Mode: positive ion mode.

add_spectrum(id="F1", precursor=533.3780, moz=[97.102,107.082,125.097,135.114,153.128,163.149,171.140,181.160,199.170,200.171], I=[6,7,10,37,100,44,37,63,31,8], label=["C7H13+","","C8H13O+","","C10H17O+","C12H19+","","C12H21O+","C12H23O2+",""])
Tentatively CCCCCCCCCC(CC(=O)OC(CCCCCCC)CC(=O)O)OC1OC(C)C(O)C(O)C1O or a related isomer (C28H52O9, [M+H]+). Class: Fatty Acyls. RT 349 s.
Candidates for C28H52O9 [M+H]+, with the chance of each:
- CCCCCCCCCC(CC(=O)OC(CCCCCCC)CC(=O)O)OC1OC(C)C(O)C(O)C1O 0.26
- CCCCCCCCCC(CC(=O)O)OC(=O)CC(CCCCCCC)OC1OC(C)C(O)C(O)C1O 0.18
- other 0.56

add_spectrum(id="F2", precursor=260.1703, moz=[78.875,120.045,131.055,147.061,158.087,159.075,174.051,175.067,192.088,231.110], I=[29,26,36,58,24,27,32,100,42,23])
Likely calcium adduct ion: CaC15H26N+. This scan alone may not settle the call. RT 363 s.

add_spectrum(id="F3", precursor=474.3207, moz=[189.078,213.056,250.060,306.125,362.188,362.299,363.178,418.247,471.230,471.388], I=[12,10,16,11,100,7,13,12,8,11], label=["","","C12H13NO3P+","C16H21NO3P+","C20H29NO3P+","","","C24H37NO3P+","",""])
Tentative composition C28H45NO3P+. RT 389 s.
Candidates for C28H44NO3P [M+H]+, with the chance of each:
- CC(C)(C)c1ccc(OP(N)(=O)Oc2ccc(C(C)(C)C)cc2C(C)(C)C)c(C(C)(C)C)c1 (in silico) 0.15
- other 0.85

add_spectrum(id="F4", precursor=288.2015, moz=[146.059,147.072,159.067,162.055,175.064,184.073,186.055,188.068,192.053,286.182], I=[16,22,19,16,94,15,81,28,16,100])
Likely magnesium adduct ion: MgC14H29N2ONa+. RT 394 s.

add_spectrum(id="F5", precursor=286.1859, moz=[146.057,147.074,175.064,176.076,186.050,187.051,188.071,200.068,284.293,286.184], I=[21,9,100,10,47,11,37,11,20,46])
Likely calcium adduct ion: CaC15H29NNa+. RT 399 s.

add_spectrum(id="F6", precursor=468.4486, moz=[85.063,102.093,116.056,260.838,311.291,312.297,328.320,329.323,368.352,369.359], I=[7,15,6,5,63,6,12,5,100,17], label=["C5H9O+","","","","C20H39O2+","","C20H42NO2+","","C23H46NO2+",""])
Tentatively CCCCCCCCCCCCCCCCCC(=O)OCCN1C(C)(C)CC(O)CC1(C)C or a related isomer (C29H57NO3, [M+H]+). RT 403 s.
Candidates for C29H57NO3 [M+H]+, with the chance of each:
- CCCCCCCCCCCCCCCCCC(=O)OCCN1C(C)(C)CC(O)CC1(C)C 0.67
- other 0.33

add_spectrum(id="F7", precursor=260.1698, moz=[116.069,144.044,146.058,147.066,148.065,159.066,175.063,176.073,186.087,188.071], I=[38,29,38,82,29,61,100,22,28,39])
Likely calcium adduct ion: CaC15H26N+. This scan alone may not settle the call. RT 405 s.

add_spectrum(id="F8", precursor=718.5471, moz=[135.121,163.143,239.239,265.255,282.274,308.290,495.261,577.516,578.514,579.510], I=[10,9,12,9,13,12,11,100,24,11], label=["","","C16H31O+","C18H33O+","","","","C37H69O4+","C36H68NO4+","C33H72O5P+"])
Tentative composition C39H77NO8P+. RT 414 s.

add_spectrum(id="F9", precursor=663.4645, moz=[327.078,383.139,439.200,440.207,495.264,496.264,551.325,552.328,607.388,608.391], I=[12,28,58,12,100,36,99,21,32,13], label=["","C22H24O4P+","C26H32O4P+","","C30H40O4P+","","C34H48O4P+","","C38H56O4P+",""])
Likely Tris(2,4-di-tert-butylphenyl)phosphate, CC(C)(C)c1ccc(OP(=O)(Oc2ccc(C(C)(C)C)cc2C(C)(C)C)Oc2ccc(C(C)(C)C)cc2C(C)(C)C)c(C(C)(C)C)c1 (C42H63O4P, [M+H]+). Class: Organic phosphoric acids and derivatives. RT 423 s.
Candidates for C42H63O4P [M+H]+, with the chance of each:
- Tris(2,4-di-tert-butylphenyl)phosphate, CC(C)(C)c1ccc(OP(=O)(Oc2ccc(C(C)(C)C)cc2C(C)(C)C)Oc2ccc(C(C)(C)C)cc2C(C)(C)C)c(C(C)(C)C)c1 0.84
- other 0.16

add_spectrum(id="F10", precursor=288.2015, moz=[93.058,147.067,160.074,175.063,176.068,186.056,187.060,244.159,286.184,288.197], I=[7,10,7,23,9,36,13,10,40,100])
Likely magnesium adduct ion: MgC14H29N2ONa+. RT 440 s.

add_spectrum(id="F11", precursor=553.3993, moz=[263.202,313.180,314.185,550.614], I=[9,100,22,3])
Tentative composition C30H58NaO5S+. RT 459 s.
Candidates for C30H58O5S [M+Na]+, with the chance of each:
- Didodecyl 3,3'-sulphinylbispropionate, CCCCCCCCCCCCOC(=O)CC[S+]([O-])CCC(=O)OCCCCCCCCCCCC 0.35
- other 0.65

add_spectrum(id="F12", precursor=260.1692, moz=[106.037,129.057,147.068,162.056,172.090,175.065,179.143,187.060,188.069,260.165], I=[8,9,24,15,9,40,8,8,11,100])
Likely calcium adduct ion: CaC15H26N+. This scan alone may not settle the call. RT 509 s.

add_spectrum(id="F13", precursor=740.5316, moz=[120.964,145.998,164.009,441.230,577.518,578.529,599.499,600.501,697.470,698.471], I=[15,9,100,9,34,12,26,15,19,11], label=["","","C4H7NO4P+","","C37H69O4+","","","C38H66NO4+","","C38H69NO8P+"])
Tentative composition C41H75NO8P+. This scan alone may not settle the call. RT 509 s.

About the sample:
Organism or sample type: Pseudomonas aeruginosa
Acquired on: microTOF LC
Study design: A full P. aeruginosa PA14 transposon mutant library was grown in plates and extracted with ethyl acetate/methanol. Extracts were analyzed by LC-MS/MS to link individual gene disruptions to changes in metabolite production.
Strain: PA14
Extract: ethyl acetate/methanol
Genotype: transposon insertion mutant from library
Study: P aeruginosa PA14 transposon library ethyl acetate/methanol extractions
Keywords: proteomics
MassIVE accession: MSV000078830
